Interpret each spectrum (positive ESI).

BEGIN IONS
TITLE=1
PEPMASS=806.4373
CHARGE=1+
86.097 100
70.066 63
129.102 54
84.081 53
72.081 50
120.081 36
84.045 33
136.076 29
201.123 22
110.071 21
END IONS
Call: Fragments with one fitting formula: 136.076 C8H10NO+, 120.081 C8H10N+, 110.071 C5H8N3+, 86.097 C5H12N+, 84.081 C5H10N+, 84.045 C4H6NO+, 72.081 C4H10N+, 70.066 C4H8N+. Formula: undetermined. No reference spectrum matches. Retention time: 257 s.

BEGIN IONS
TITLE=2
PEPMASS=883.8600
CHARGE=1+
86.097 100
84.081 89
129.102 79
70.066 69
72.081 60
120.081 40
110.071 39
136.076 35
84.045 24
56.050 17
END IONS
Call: Fragments with one fitting formula: 136.076 C8H10NO+, 120.081 C8H10N+, 110.071 C5H8N3+, 86.097 C5H12N+, 84.081 C5H10N+, 84.045 C4H6NO+, 72.081 C4H10N+, 70.066 C4H8N+, 56.050 C3H6N+. Formula: undetermined. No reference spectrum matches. Retention time: 261 s.

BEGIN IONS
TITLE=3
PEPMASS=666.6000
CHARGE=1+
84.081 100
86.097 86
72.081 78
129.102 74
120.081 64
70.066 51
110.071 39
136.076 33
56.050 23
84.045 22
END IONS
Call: Fragments with one fitting formula: 136.076 C8H10NO+, 120.081 C8H10N+, 110.071 C5H8N3+, 86.097 C5H12N+, 84.081 C5H10N+, 84.045 C4H6NO+, 72.081 C4H10N+, 70.066 C4H8N+, 56.050 C3H6N+. Formula: undetermined. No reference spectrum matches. Retention time: 258 s.

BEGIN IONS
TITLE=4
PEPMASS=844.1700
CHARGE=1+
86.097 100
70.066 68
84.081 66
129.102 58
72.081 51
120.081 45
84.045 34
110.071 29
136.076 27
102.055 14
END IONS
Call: Fragments with one fitting formula: 136.076 C8H10NO+, 120.081 C8H10N+, 110.071 C5H8N3+, 102.055 C4H8NO2+, 86.097 C5H12N+, 84.081 C5H10N+, 84.045 C4H6NO+, 72.081 C4H10N+, 70.066 C4H8N+. Formula: undetermined. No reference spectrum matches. Retention time: 259 s.

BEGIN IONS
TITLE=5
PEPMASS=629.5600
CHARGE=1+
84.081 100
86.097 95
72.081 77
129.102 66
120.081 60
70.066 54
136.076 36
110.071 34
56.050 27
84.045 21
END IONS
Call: Fragments with one fitting formula: 136.076 C8H10NO+, 120.081 C8H10N+, 110.071 C5H8N3+, 86.097 C5H12N+, 84.081 C5H10N+, 84.045 C4H6NO+, 72.081 C4H10N+, 70.066 C4H8N+, 56.050 C3H6N+. Ranked ion formulas (unconfirmed): C40H73N2O3+ (score 0.14, explains 88%). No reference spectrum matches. Retention time: 262 s.

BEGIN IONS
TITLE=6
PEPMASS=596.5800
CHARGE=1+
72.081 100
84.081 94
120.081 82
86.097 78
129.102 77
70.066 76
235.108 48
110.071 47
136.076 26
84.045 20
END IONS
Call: Fragments with one fitting formula: 136.076 C8H10NO+, 120.081 C8H10N+, 110.071 C5H8N3+, 86.097 C5H12N+, 84.081 C5H10N+, 84.045 C4H6NO+, 72.081 C4H10N+, 70.066 C4H8N+. Formula: undetermined. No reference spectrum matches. Retention time: 259 s.

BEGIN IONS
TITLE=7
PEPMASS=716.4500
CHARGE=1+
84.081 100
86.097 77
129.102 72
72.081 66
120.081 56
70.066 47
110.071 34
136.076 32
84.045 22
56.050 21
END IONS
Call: Fragments with one fitting formula: 136.076 C8H10NO+, 120.081 C8H10N+, 110.071 C5H8N3+, 86.097 C5H12N+, 84.081 C5H10N+, 84.045 C4H6NO+, 72.081 C4H10N+, 70.066 C4H8N+, 56.050 C3H6N+. Formula: undetermined. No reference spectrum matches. Retention time: 260 s.

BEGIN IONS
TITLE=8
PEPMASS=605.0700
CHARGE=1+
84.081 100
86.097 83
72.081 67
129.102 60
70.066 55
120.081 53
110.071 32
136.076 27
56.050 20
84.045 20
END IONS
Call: Fragments with one fitting formula: 136.076 C8H10NO+, 120.081 C8H10N+, 110.071 C5H8N3+, 86.097 C5H12N+, 84.081 C5H10N+, 84.045 C4H6NO+, 72.081 C4H10N+, 70.066 C4H8N+, 56.050 C3H6N+. Ranked ion formulas (unconfirmed): C16H21N4O21+ (score 0.11, explains 93%). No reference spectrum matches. Retention time: 261 s.

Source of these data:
Organism or sample type: Mus musculus
Mass spectrometer: Q Exactive
Run details: material: duodenum; method: reverse phase C18, positive ESI, Q Exactive; extract: methanol-water (1:1)
Project: ABX 3D Mouse Plates 1-16
Repository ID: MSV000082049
